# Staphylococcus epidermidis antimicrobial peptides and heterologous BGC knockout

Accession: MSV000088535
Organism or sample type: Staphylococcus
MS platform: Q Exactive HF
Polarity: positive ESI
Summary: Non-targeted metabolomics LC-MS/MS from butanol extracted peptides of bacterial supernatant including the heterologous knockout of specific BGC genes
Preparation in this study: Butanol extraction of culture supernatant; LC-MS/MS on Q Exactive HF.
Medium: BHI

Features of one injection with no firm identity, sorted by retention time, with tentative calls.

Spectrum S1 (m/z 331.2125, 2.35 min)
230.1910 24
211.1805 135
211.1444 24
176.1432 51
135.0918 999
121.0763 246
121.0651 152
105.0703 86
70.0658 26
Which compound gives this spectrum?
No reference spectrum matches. Ranked ion formulas (unconfirmed): C18H27N4O2+ (score 0.71, explains 82%). If right, neutral C18H26N4O2, [M+H]+. Under C18H27N4O2+: main product ions: 211.1805 C12H23N2O+, 176.1432 C12H18N+, 135.0918 C8H11N2+, 121.0763 C7H9N2+, 121.0651 C8H9O+, 105.0703 C8H9+.

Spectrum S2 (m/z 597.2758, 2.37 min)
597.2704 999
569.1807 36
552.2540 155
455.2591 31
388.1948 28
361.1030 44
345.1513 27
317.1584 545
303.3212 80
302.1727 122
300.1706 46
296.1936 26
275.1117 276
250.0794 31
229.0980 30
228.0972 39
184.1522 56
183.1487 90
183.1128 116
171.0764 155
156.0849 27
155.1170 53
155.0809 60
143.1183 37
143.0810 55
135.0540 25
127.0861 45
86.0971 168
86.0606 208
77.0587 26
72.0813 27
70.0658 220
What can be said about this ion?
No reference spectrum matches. No confident formula. By mass alone: 171.0764 C7H11N2O3+, 143.1183 C7H15N2O+, 86.0971 C5H12N+, 86.0606 C4H8NO+.

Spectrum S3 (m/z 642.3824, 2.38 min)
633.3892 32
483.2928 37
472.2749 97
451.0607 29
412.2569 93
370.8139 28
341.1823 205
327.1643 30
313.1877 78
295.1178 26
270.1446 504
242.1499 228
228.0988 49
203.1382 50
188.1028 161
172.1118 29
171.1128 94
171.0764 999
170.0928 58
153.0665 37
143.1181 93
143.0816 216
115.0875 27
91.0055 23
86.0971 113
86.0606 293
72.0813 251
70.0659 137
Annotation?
Ion formula probably C29H52N7O9+. Confidence 0.57.
Peak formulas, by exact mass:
  70.0659 C4H8N+
  72.0813 C4H10N+
  86.0606 C4H8NO+
  86.0971 C5H12N+
  143.0816 C6H11N2O2+
  143.1181 C7H15N2O+
  170.0928 C7H12N3O2+
  171.0764 C7H11N2O3+
  171.1128 C8H15N2O2+
  188.1028 C7H14N3O3+
  228.0988 C9H14N3O4+
  242.1499 C11H20N3O3+
  270.1446 C10H18N6O3+•
  313.1877 C14H25N4O4+
  412.2569 C19H34N5O5+
  472.2749 C16H38N7O9+

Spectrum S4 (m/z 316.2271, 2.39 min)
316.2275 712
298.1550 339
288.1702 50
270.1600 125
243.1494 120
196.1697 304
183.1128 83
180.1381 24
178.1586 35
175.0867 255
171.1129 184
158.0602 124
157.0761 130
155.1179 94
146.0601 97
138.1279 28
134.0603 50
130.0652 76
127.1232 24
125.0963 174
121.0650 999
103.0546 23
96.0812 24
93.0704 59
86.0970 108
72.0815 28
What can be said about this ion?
Ion C20H30NO2+, likely [M+H]+ of C20H29NO2; structure open. Confidence 0.89.
Peak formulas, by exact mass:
  86.0970 C5H12N+
  93.0704 C7H9+
  121.0650 C8H9O+
  125.0963 C8H13O+
  130.0652 C9H8N+
  134.0603 C8H8NO+
  146.0601 C9H8NO+
  158.0602 C10H8NO+
  196.1697 C12H22NO+
  316.2275 C20H30NO2+ (precursor)

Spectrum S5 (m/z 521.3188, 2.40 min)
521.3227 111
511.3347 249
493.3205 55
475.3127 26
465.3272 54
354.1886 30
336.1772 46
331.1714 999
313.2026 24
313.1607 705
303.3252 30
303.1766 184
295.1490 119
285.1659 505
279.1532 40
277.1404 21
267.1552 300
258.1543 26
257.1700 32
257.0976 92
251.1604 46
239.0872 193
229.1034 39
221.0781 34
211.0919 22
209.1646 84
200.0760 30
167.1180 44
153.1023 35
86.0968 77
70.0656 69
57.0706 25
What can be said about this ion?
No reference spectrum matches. No confident formula. By mass alone: 86.0968 C5H12N+, 70.0656 C4H8N+.

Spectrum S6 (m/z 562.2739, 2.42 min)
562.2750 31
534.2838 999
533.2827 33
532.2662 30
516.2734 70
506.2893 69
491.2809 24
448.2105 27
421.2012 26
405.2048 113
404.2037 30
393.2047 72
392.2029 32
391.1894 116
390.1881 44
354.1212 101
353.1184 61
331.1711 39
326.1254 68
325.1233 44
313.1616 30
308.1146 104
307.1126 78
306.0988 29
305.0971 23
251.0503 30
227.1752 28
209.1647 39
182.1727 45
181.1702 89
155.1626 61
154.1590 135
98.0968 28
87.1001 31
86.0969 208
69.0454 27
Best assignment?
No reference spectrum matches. No confident formula. By mass alone: 154.1590 C10H20N+, 86.0969 C5H12N+.

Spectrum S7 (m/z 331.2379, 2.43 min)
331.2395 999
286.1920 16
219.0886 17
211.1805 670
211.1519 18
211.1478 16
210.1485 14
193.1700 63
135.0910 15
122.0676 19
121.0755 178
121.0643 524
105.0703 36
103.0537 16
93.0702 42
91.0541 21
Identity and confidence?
Ion C20H31N2O2+, likely [M+H]+ of C20H30N2O2; structure open. Confidence 0.81.
Peak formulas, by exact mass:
  93.0702 C7H9+
  105.0703 C8H9+
  121.0643 C8H9O+
  121.0755 C7H9N2+
  193.1700 C12H21N2+
  211.1805 C12H23N2O+
  331.2395 C20H31N2O2+ (precursor)

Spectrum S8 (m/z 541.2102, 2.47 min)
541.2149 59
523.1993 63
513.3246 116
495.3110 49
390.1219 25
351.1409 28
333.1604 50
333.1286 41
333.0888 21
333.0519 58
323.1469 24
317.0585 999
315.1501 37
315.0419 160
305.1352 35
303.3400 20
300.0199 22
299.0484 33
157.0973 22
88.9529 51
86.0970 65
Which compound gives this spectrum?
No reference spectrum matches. Ranked ion formulas (unconfirmed): C28H34N2O7P+ (score 0.08, explains 75%). By mass alone: 86.0970 C5H12N+.

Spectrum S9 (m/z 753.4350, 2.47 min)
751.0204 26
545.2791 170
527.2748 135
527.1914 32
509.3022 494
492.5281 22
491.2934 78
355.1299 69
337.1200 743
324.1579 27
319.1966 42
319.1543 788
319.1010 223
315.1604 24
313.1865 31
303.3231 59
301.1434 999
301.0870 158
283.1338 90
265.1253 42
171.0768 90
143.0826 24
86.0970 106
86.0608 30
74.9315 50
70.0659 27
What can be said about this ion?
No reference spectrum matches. No confident formula. By mass alone: 171.0768 C7H11N2O3+, 86.0970 C5H12N+.

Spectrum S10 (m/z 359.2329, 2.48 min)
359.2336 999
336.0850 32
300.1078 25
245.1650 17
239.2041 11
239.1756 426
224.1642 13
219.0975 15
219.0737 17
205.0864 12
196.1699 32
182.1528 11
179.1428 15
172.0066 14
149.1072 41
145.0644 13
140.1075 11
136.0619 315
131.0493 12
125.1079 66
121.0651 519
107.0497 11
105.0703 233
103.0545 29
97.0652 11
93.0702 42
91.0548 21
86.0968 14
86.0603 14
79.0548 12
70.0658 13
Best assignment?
Ion formula probably C21H31N2O3+. Confidence 0.58.
Peak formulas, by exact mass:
  91.0548 C7H7+
  93.0702 C7H9+
  103.0545 C8H7+
  105.0703 C8H9+
  121.0651 C8H9O+
  125.1079 C7H13N2+
  149.1072 C9H13N2+
  196.1699 C12H22NO+
  239.1756 C13H23N2O2+
  359.2336 C21H31N2O3+ (precursor)

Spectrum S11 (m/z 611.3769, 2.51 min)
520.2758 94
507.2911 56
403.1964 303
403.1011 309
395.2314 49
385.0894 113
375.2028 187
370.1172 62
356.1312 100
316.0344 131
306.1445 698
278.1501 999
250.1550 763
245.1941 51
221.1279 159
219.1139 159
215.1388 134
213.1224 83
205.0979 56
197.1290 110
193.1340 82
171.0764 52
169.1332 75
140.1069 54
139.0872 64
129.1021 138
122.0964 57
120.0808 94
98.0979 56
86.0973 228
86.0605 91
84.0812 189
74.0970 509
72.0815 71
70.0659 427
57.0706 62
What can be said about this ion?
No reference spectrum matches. No confident formula. By mass alone: 171.0764 C7H11N2O3+, 139.0872 C7H11N2O+, 129.1021 C6H13N2O+, 122.0964 C8H12N+, 120.0808 C8H10N+, 86.0605 C4H8NO+, 84.0812 C5H10N+, 74.0970 C4H12N+.

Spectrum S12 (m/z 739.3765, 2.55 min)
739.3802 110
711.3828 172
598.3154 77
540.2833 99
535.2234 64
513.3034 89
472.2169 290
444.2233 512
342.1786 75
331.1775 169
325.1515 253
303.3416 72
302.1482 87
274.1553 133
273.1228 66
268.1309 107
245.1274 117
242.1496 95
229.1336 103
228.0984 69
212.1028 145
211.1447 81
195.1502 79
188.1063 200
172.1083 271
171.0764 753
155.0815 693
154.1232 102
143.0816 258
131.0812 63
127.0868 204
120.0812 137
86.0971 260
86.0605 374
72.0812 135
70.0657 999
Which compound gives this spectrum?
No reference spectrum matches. No confident formula. Mass differences fit CO to 711.3828. By mass alone: 172.1083 C7H14N3O2+, 171.0764 C7H11N2O3+, 155.0815 C7H11N2O2+, 154.1232 C9H16NO+, 143.0816 C6H11N2O2+, 127.0868 C6H11N2O+, 120.0812 C8H10N+, 86.0971 C5H12N+, 86.0605 C4H8NO+, 72.0812 C4H10N+, 70.0657 C4H8N+.

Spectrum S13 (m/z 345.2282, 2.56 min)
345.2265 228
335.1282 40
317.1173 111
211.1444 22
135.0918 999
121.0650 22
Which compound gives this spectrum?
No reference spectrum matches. Ranked ion formulas (unconfirmed): C19H29N4O2+ (score 0.50, explains 60%). By mass alone: 135.0918 C8H11N2+.

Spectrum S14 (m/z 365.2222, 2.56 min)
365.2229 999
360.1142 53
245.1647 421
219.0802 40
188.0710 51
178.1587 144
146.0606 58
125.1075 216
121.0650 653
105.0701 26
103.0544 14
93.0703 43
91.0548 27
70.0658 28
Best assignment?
Ion C23H29N2O2+, likely [M+H]+ of C23H28N2O2; structure open. Confidence 0.82.
Peak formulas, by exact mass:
  70.0658 C4H8N+
  91.0548 C7H7+
  93.0703 C7H9+
  121.0650 C8H9O+
  125.1075 C7H13N2+
  146.0606 C9H8NO+
  178.1587 C12H20N+
  188.0710 C11H10NO2+
  219.0802 C16H11O+
  245.1647 C15H21N2O+
  365.2229 C23H29N2O2+ (precursor)

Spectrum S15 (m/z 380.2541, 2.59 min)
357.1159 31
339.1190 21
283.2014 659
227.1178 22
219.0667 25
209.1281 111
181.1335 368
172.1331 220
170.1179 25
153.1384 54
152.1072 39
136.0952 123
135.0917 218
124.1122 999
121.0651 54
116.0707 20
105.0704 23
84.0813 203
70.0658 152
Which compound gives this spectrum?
Ion C20H34N3O4+, likely [M+H]+ of C20H33N3O4; structure open. Confidence 0.84.
Peak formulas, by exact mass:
  70.0658 C4H8N+
  84.0813 C5H10N+
  121.0651 C8H9O+
  124.1122 C8H14N+
  135.0917 C8H11N2+
  153.1384 C9H17N2+
  172.1331 C9H18NO2+
  181.1335 C10H17N2O+
  209.1281 C11H17N2O2+
  283.2014 C15H27N2O3+ loss of C5H7NO
